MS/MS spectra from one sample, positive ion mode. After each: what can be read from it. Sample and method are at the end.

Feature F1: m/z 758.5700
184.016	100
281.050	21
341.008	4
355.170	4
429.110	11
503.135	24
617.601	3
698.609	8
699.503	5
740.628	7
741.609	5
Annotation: Best ion formula, uncertain: C42H81NO8P+. Class: Glycerophospholipids. Retention time: 2894 s.
Peak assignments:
  184.016 = C7H7NO3P+

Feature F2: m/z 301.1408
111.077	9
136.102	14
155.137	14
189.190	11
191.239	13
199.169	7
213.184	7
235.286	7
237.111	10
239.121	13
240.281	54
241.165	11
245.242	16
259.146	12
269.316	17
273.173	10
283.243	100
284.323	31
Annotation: Composition C16H22NaO4+; not identified further. A better scan would help confirm this. Some main peaks are unassigned, so the spectrum may be mixed. Retention time: 2899 s.

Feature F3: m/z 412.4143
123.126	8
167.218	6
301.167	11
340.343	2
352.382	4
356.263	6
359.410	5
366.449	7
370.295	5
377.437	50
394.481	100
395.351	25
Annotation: Best ion formula, uncertain: C26H54NO2+. Some main peaks are unassigned, so the spectrum may be mixed. Retention time: 2915 s.

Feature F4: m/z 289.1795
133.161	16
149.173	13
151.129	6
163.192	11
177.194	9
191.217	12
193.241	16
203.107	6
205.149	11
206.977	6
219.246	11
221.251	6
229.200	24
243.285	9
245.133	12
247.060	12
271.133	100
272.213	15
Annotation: Best ion formula, uncertain: C18H25O3+. Some main peaks are unassigned, so the spectrum may be mixed. Retention time: 2920 s.

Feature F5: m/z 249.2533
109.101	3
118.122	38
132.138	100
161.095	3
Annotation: Small ions: 132.138 C7H18NO+, 118.122 C6H16NO+. No formula scored well. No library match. Retention time: 2921 s.

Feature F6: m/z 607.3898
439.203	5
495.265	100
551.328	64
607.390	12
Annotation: Best ion formula, uncertain: C38H56O4P+. Retention time: 2930 s.
Peak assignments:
  439.203 = C26H32O4P+
  495.265 = C30H40O4P+
  551.328 = C34H48O4P+ (loss of C4H8)
  607.390 = C38H56O4P+ (precursor)
Chance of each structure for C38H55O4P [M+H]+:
  CC(C)(C)c1ccc(OP(=O)(Oc2ccc(C(C)(C)C)cc2C(C)(C)C)Oc2ccc(C(C)(C)C)cc2C(C)(C)C)cc1 (in silico), p=0.14
  not listed, p=0.86

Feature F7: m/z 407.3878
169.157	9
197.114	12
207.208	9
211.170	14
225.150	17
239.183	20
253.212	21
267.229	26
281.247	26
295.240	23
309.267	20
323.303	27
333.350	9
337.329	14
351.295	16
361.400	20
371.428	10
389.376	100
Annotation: Tentatively the lipid FA 27:2 (C27H50O2, [M+H]+). Some main peaks are unassigned, so the spectrum may be mixed. Retention time: 2953 s.

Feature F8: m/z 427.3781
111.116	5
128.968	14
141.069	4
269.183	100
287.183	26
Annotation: Best ion formula, uncertain: C26H51O4+. Some main peaks are unassigned, so the spectrum may be mixed. Retention time: 2966 s.

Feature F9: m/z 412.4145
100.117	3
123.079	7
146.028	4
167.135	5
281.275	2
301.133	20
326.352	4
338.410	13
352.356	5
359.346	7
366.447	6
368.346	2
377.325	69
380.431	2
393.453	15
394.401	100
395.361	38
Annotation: Best ion formula, uncertain: C26H54NO2+. Retention time: 2973 s.

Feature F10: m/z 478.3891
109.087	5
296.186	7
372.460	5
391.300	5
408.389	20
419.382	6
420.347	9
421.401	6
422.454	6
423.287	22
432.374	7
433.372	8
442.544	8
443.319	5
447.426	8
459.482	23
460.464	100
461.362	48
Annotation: Best ion formula, uncertain: C29H52NO4+. Retention time: 2981 s.

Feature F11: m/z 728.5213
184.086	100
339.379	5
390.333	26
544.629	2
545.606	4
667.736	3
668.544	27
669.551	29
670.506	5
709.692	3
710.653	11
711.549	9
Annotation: Best ion formula, uncertain: C40H75NO8P+. Retention time: 2983 s.

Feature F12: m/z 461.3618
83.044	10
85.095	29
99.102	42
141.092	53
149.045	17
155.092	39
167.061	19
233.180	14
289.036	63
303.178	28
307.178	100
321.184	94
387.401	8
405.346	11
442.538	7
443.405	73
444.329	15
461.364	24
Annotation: Small ions: 155.092 C6H11N4O+, 141.092 C8H13O2+. No formula scored well. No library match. Retention time: 2988 s.

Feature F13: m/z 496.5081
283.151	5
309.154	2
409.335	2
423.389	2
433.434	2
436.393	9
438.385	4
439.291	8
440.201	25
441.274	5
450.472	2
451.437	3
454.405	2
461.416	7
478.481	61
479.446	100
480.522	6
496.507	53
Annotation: Best ion formula, uncertain: C32H66NO2+. A better scan would help confirm this. Some main peaks are unassigned, so the spectrum may be mixed. Retention time: 2989 s.

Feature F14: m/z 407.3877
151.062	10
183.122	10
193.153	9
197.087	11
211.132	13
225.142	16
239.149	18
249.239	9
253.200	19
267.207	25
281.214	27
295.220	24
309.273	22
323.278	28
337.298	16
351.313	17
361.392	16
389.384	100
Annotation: Composition C27H51O2+; not identified further. A better scan would help confirm this. Some main peaks are unassigned, so the spectrum may be mixed. Retention time: 3013 s.

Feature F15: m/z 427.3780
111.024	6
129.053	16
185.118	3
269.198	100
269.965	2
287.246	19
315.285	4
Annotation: Composition C26H51O4+; not identified further. A better scan would help confirm this. Some main peaks are unassigned, so the spectrum may be mixed. Retention time: 3029 s.

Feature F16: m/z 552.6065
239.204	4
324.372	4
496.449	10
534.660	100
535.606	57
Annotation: Best ion formula, uncertain: C37H78NO+. Retention time: 3033 s.

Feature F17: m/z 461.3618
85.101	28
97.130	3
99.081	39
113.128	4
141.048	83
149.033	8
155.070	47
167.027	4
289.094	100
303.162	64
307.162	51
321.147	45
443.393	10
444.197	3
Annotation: Small ions: 155.070 C8H11O3+, 99.081 C6H11O+, 85.101 C6H13+. No formula scored well. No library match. Retention time: 3045 s.

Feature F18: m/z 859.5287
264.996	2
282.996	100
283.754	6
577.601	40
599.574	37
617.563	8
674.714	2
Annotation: Best ion formula, uncertain: C43H81NaO13P+. A better scan would help confirm this. Retention time: 3045 s.

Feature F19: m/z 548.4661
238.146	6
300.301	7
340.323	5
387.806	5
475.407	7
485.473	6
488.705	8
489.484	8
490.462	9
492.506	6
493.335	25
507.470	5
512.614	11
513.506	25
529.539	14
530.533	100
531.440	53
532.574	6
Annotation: Best ion formula, uncertain: C34H62NO4+. Some main peaks are unassigned, so the spectrum may be mixed. Retention time: 3050 s.

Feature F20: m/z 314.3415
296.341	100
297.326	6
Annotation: Best ion formula, uncertain: C20H44NO+. Some main peaks are unassigned, so the spectrum may be mixed. Retention time: 3051 s.

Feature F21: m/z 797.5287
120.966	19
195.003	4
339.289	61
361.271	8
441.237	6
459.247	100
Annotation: Best ion formula, uncertain: C42H79NaO10P+. Retention time: 3052 s.
Peak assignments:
  195.003 = C3H9NaO6P+
  339.289 = C21H39O3+
  361.271 = C21H38NaO3+
  459.247 = C21H41NaO7P+

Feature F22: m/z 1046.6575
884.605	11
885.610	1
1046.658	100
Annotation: [M+Na]+ of C52H97NO18; a weak lead is iGb3Cer d18:1/16:0, CCCCCCCCCCCCCC=CC(O)C(COC1OC(CO)C(OC2OC(CO)C(O)C(OC3OC(CO)C(O)C(O)C3O)C2O)C(O)C1O)NC(=O)CCCCCCCCCCCCCCC or something close to it. Retention time: 3067 s.
Peak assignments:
  884.605 = C46H87NNaO13+
  1046.658 = C52H97NNaO18+ (precursor)
Chance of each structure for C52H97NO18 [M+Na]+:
  CCCCCCCCCCCCCC=CC(O)C(COC1OC(CO)C(OC2OC(CO)C(OC3OC(CO)C(O)C(O)C3O)C(O)C2O)C(O)C1O)NC(=O)CCCCCCCCCCCCCCC, p=0.11
  iGb3Cer d18:1/16:0, CCCCCCCCCCCCCC=CC(O)C(COC1OC(CO)C(OC2OC(CO)C(O)C(OC3OC(CO)C(O)C(O)C3O)C2O)C(O)C1O)NC(=O)CCCCCCCCCCCCCCC, p=0.07
  not listed, p=0.82

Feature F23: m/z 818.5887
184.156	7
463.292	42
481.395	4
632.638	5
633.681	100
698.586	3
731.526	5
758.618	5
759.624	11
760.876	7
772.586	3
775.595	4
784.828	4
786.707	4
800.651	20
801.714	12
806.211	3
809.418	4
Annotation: Best ion formula, uncertain: C44H85NO10P+. A better scan would help confirm this. Some main peaks are unassigned, so the spectrum may be mixed. Retention time: 3075 s.

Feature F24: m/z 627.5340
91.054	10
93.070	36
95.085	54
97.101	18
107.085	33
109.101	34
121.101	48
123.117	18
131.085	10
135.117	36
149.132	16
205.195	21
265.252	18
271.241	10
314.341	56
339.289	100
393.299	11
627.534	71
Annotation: Best ion formula, uncertain: C41H71O4+. Retention time: 3081 s.
Peak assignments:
  91.054 = C7H7+
  93.070 = C7H9+
  95.085 = C7H11+
  97.101 = C7H13+
  107.085 = C8H11+
  109.101 = C8H13+
  121.101 = C9H13+
  123.117 = C9H15+
  131.085 = C10H11+
  135.117 = C10H15+
  149.132 = C11H17+
  205.195 = C15H25+
  265.252 = C18H33O+
  271.241 = C20H31+
  339.289 = C21H39O3+
  393.299 = C24H41O4+
  627.534 = C41H71O4+ (precursor)

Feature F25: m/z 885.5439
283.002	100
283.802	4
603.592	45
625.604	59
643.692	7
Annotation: Composition C45H83NaO13P+; not identified further. A better scan would help confirm this. Retention time: 3085 s.

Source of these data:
Species: Homo sapiens
MS platform: LTQ Orbitrap Velos
Preparation in this study: MPLEx chloroform/methanol extraction of cells; lipid (organic) phase dried and analysed by reversed-phase LC-MS/MS on LTQ Orbitrap Velos, positive mode, HSS T3 column.
Material: primary human airway epithelial cells
Method: lipidomics, positive mode, LC-MS/MS, LTQ Orbitrap Velos
Time: 48 h
Extract: MPLEx chloroform/methanol, lipid phase
Treatment: mock infection
Dataset: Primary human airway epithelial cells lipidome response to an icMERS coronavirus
